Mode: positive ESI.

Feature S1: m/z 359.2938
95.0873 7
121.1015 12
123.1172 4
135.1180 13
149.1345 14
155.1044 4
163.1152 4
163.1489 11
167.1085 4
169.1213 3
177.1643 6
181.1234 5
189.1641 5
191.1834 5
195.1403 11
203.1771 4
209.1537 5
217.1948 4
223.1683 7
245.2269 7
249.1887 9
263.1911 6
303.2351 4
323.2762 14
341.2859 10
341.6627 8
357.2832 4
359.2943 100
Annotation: The ion is C24H39O2+. Eluted at 491 s.

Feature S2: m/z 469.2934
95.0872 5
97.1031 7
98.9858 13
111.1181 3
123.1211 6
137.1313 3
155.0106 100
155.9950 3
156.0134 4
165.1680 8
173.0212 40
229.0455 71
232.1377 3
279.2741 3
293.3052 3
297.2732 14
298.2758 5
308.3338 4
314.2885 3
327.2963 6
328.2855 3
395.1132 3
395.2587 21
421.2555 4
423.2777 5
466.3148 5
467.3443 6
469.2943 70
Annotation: A weak lead: LPG O-16:1, C22H45O8P, [M+H]+. This scan alone may not settle the call. (p = 0.52). Eluted at 493 s.
Assigned peaks: m/z 469.2943 C22H46O8P+ (precursor); m/z 395.2587 C19H40O6P+ (C3H6O2 lost); m/z 173.0212 C3H10O6P+; m/z 155.0106 C3H8O5P+

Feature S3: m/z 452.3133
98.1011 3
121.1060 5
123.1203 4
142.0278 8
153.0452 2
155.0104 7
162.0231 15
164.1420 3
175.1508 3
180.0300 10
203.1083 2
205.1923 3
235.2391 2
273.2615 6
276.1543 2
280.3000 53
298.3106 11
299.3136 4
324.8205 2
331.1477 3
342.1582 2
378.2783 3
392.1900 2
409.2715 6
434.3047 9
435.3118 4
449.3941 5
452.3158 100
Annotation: Ion C22H47NO6P+, likely [M+H]+ of C22H46NO6P; structure open. (p = 0.85). Eluted at 495 s.
Assigned peaks: m/z 452.3158 C22H47NO6P+ (precursor); m/z 434.3047 C22H45NO5P+ (H2O lost); m/z 409.2715 C20H42O6P+ (C2H5N lost); m/z 378.2783 C19H41NO4P+ (C3H6O2 lost); m/z 298.3106 C19H40NO+; m/z 280.3000 C19H38N+; m/z 155.0104 C3H8O5P+

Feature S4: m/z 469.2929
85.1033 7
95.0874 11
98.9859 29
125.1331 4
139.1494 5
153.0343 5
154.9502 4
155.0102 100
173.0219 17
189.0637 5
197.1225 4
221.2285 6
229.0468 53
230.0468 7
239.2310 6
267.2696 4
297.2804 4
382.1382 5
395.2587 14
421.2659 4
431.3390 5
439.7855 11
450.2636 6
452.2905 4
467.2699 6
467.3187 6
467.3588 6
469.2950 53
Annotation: A weak lead: LPG O-16:1, C22H45O8P, [M+H]+. This scan alone may not settle the call. (p = 0.54). Eluted at 495 s.
Assigned peaks: m/z 469.2950 C22H46O8P+ (precursor); m/z 395.2587 C19H40O6P+ (C3H6O2 lost); m/z 297.2804 C19H37O2+; m/z 229.0468 C6H14O7P+; m/z 173.0219 C3H10O6P+; m/z 155.0102 C3H8O5P+; m/z 139.1494 C10H19+; m/z 125.1331 C9H17+

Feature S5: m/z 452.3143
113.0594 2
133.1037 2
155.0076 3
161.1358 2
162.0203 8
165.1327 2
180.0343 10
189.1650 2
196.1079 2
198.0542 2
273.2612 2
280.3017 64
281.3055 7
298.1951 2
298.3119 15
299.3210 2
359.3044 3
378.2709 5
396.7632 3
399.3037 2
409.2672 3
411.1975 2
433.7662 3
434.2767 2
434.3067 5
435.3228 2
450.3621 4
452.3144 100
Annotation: Ion formula probably C22H47NO6P+. This scan alone may not settle the call. (p = 0.81). Eluted at 496 s.
Assigned peaks: m/z 452.3144 C22H47NO6P+ (precursor); m/z 298.3119 C19H40NO+; m/z 280.3017 C19H38N+

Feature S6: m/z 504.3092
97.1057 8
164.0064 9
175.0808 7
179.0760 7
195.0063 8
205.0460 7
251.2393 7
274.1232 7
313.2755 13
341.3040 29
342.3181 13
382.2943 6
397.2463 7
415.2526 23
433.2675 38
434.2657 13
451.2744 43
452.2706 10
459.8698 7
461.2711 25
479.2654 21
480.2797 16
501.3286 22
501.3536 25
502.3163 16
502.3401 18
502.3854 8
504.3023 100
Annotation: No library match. No formula scored well. Eluted at 496 s.

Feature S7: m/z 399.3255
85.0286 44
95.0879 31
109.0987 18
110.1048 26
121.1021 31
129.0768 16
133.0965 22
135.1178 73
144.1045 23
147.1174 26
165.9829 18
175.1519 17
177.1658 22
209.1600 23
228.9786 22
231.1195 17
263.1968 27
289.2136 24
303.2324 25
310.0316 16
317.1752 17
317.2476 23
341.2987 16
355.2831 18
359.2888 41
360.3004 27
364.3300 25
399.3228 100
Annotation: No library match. No formula scored well. Fragments with one fitting formula: 147.1174 C11H15+, 135.1178 C10H15+, 121.1021 C9H13+, 85.0286 C4H5O2+. Eluted at 497 s.

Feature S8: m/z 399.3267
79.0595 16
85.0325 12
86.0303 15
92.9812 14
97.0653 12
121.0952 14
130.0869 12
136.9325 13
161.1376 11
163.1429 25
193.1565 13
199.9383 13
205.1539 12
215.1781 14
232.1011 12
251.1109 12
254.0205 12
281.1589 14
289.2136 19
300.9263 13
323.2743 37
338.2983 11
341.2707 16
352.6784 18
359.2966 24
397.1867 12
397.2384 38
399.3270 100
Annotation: The ion is C27H43O2+. This scan alone may not settle the call. Some main peaks are unassigned, so the spectrum may be mixed. Eluted at 498 s.

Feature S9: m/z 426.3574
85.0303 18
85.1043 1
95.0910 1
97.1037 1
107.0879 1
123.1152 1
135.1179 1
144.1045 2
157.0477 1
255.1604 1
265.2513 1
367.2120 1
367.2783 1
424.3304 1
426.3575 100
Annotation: The ion is C25H48NO4+. This scan alone may not settle the call. Eluted at 500 s.

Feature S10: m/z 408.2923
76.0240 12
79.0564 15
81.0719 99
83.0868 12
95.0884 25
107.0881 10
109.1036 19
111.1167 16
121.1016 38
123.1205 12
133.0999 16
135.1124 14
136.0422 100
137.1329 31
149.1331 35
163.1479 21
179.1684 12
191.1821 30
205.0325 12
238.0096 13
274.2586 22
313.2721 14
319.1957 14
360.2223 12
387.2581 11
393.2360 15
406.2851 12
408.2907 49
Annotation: The ion is C24H42NO2S+. This scan alone may not settle the call. Eluted at 500 s.

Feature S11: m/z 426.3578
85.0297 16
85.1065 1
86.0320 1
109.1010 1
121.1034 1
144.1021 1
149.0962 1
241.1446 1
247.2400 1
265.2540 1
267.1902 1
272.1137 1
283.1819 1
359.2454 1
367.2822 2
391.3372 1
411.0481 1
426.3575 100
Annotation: The ion is C25H48NO4+. This scan alone may not settle the call. Eluted at 501 s.

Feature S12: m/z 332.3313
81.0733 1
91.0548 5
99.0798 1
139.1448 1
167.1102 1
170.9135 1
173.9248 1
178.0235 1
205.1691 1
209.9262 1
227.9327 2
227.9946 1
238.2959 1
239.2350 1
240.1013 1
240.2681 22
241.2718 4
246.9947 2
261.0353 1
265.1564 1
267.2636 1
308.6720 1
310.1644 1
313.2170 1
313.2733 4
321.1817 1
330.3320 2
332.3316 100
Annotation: Tentatively Benzyl-dimethyl-tetradecylammonium, CCCCCCCCCCCCCC[N+](C)(C)Cc1ccccc1 or a related isomer (C23H42N, [M]+). Likely class: Benzene and substituted derivatives. (p = 0.58). Eluted at 502 s.
Assigned peaks: m/z 332.3316 C23H42N+ (precursor); m/z 240.2681 C16H34N+ (C7H8 lost); m/z 91.0548 C7H7+
Structure candidates for C23H42N [M]+, most likely first: Benzyl-dimethyl-tetradecylammonium, CCCCCCCCCCCCCC[N+](C)(C)Cc1ccccc1 0.58; none of these 0.42

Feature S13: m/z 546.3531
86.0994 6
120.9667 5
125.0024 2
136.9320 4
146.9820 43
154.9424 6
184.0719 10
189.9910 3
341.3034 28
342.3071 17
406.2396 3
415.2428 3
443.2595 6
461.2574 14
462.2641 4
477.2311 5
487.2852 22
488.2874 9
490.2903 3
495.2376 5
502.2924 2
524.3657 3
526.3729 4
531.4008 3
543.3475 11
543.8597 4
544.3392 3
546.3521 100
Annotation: The ion is C26H54NNaO7P+. This scan alone may not settle the call. Eluted at 502 s.

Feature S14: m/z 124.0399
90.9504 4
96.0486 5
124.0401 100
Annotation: The ion is C6H6NO2+. This scan alone may not settle the call. Eluted at 504 s.

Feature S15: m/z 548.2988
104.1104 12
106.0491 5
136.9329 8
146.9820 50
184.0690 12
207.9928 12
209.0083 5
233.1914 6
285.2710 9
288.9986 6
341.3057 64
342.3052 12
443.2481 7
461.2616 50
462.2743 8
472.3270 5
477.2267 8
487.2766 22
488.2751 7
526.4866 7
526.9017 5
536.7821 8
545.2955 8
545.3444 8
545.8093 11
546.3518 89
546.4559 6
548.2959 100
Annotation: The ion is C24H48NNaO9P+. Eluted at 505 s.

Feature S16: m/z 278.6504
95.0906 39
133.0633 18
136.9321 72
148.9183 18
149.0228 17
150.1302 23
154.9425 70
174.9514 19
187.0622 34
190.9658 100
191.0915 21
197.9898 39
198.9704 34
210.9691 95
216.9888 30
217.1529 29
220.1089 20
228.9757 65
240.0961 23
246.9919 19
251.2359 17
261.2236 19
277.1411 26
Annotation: Reads as inorganic or metal-containing ion. This scan alone may not settle the call. (p = 0.78). Eluted at 508 s.

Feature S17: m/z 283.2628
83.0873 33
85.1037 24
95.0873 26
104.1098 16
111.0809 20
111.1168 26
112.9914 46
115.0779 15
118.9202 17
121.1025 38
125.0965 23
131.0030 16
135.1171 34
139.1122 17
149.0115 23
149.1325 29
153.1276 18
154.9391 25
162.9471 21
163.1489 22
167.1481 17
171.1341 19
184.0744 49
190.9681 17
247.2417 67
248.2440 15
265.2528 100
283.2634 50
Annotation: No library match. No formula scored well. Mass differences fit H2O to 265.2528, 2 H2O to 247.2417. Fragments with one fitting formula: 139.1122 C9H15O+, 125.0965 C8H13O+, 111.1168 C8H15+, 111.0809 C7H11O+. Eluted at 512 s.

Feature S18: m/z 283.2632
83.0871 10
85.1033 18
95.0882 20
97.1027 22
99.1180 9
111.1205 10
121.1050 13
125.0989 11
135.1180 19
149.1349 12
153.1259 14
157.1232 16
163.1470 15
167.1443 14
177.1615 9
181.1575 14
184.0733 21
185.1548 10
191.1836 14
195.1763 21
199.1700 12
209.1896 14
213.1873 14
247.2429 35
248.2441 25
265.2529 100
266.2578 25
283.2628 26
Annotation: The ion is C18H35O2+. This scan alone may not settle the call. Eluted at 513 s.

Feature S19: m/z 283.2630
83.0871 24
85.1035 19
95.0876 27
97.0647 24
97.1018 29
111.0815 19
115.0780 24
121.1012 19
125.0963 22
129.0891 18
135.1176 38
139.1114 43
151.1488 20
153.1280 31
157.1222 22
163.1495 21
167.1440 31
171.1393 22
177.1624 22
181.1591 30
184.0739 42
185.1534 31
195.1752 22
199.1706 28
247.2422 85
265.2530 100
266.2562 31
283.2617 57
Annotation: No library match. Candidate ion formulas, none certain: C18H35O2+ 0.96. If right, neutral C18H34O2, [M+H]+. If C18H35O2+: fragment formulas: 265.2530 C18H33O+, 247.2422 C18H31+, 199.1706 C12H23O2+, 195.1752 C13H23O+, 185.1534 C11H21O2+, 181.1591 C12H21O+, 171.1393 C10H19O2+, 167.1440 C11H19O+, 157.1222 C9H17O2+, 153.1280 C10H17O+, 151.1488 C11H19+, 139.1114 C9H15O+, 135.1176 C10H15+, 125.0963 C8H13O+, 121.1012 C9H13+, 111.0815 C7H11O+, 97.1018 C7H13+, 97.0647 C6H9O+. Mass differences fit H2O to 265.2530, 2 H2O to 247.2422. Eluted at 514 s.

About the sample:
Source: Mus musculus
Mass spectrometer: maXis
Preparation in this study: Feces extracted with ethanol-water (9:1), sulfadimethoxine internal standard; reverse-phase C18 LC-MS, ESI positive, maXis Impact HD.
Run details: extract: ethanol-water (9:1); method: reverse phase C18, ESI positive, maXis Impact HD; health: T1d, NASH driven HCC; genotype: wild type; strain: C57Bl/6; treatment: high-fat diet; antibiotics: none; time: 6 months; material: feces
Project: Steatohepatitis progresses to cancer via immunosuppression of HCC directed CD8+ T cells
